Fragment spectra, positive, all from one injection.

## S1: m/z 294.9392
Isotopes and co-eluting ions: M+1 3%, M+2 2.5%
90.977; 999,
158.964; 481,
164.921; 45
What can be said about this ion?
Reads as inorganic or metal-containing ion. Eluted at 5.6 min. CE 27.5.

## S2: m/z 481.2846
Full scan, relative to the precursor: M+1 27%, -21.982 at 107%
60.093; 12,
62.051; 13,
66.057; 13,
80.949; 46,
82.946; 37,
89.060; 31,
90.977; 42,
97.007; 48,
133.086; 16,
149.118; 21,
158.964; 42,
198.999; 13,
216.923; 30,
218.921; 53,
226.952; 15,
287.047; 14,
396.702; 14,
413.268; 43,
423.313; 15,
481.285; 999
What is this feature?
Tentative composition C28H43NaO3P+. Another ion of the same compound would help confirm this. Eluted at 5.6 min. CE 27.5.

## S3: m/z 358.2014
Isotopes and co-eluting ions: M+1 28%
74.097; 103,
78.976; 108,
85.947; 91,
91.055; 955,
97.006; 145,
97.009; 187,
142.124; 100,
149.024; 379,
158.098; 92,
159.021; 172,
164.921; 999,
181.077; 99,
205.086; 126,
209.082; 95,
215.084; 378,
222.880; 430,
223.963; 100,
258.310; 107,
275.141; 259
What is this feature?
Low-mass fragments fit 91.055 C7H7+, 74.097 C4H12N+. No confident formula. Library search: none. Eluted at 5.6 min. CE 27.5.

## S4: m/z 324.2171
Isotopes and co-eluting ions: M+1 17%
57.071; 177 (C4H9+),
59.050; 216 (C3H7O+),
66.989; 85,
89.060; 92,
97.007; 499,
101.060; 120 (C5H9O2+),
149.024; 999 (C8H5O3+),
191.071; 111,
199.953; 97,
209.082; 102 (C11H13O4+),
243.952; 91
Best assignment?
Likely formula C18H26O4 ([M+NH4]+, ion C18H30NO4+). Eluted at 5.6 min. CE 27.5.
Chance of each structure for C18H26O4 [M+NH4]+: 16% 2-O-heptyl 1-O-propyl benzene-1,2-dicarboxylate, CCCCCCCOC(=O)c1ccccc1C(=O)OCCC; 6% CCCOC(=O)c1ccccc1C(=O)OC(C(C)C)C(C)C; 5% 4-O-heptyl 1-O-propyl benzene-1,4-dicarboxylate, CCCCCCCOC(=O)c1ccc(C(=O)OCCC)cc1; 3% 3-O-heptyl 1-O-propyl benzene-1,3-dicarboxylate, CCCCCCCOC(=O)c1cccc(C(=O)OCCC)c1; 70% not listed

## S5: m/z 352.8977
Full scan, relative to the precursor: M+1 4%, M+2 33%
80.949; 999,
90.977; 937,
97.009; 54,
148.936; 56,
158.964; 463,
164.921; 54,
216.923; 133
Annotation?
Reads as inorganic or metal-containing ion. Eluted at 5.6 min. CE 27.5.

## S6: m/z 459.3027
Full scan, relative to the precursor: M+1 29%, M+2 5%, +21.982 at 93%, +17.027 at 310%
57.071; 83 (C4H9+),
235.052; 133 (C12H12O3P+),
291.115; 484 (C16H20O3P+),
347.178; 999 (C20H28O3P+),
351.172; 91,
403.241; 61 (C24H36O3P+ (loss of C4H8)),
407.235; 289
Annotation?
Tentatively bis(2,4-ditert-butylphenyl) hydrogen phosphite, CC(C)(C)c1ccc(OP(O)Oc2ccc(C(C)(C)C)cc2C(C)(C)C)c(C(C)(C)C)c1 (C28H43O3P, [M+H]+). Eluted at 5.6 min. CE 27.5.
Chance of each structure for C28H43O3P [M+H]+: 60% bis(2,4-ditert-butylphenyl) hydrogen phosphite, CC(C)(C)c1ccc(OP(O)Oc2ccc(C(C)(C)C)cc2C(C)(C)C)c(C(C)(C)C)c1; 40% not listed

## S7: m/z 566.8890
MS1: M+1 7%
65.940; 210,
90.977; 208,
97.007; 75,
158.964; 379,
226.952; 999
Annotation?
Reads as inorganic or metal-containing ion. Eluted at 5.7 min. CE 27.5.

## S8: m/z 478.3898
57.071; 49 (C4H9+),
71.086; 111 (C5H11+),
80.949; 240,
88.076; 249 (C4H10NO+),
88.113; 999 (C5H14N+),
90.977; 221,
91.058; 71,
97.008; 89,
158.964; 141,
206.894; 64,
216.923; 268,
223.064; 87,
226.952; 65,
239.096; 67,
299.062; 188,
348.181; 101,
349.184; 93,
355.071; 162,
386.928; 42,
404.244; 41,
405.246; 41
Best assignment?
Tentative composition C29H52NO4+. This scan alone may not settle the call. The spectrum may be mixed. Eluted at 5.6 min. CE 27.5.

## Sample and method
Organism or sample type: Homo sapiens
Instrument: Thermo Q Exactive Orbitrap
Preparation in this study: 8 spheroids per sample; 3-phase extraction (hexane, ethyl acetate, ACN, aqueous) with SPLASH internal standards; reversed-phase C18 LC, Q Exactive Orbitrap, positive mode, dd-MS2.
Sample: method: ACN phase; reversed phase C18; positive mode; extract: ACN phase; material: Adipocyte spheroids; treatment: adipogenic differentiation cocktail; strain: TERT-hWA; time: day 6
Project: Time-resolved lipidomics analysis of TERT-hWA adipocytes upon differentiation
Repository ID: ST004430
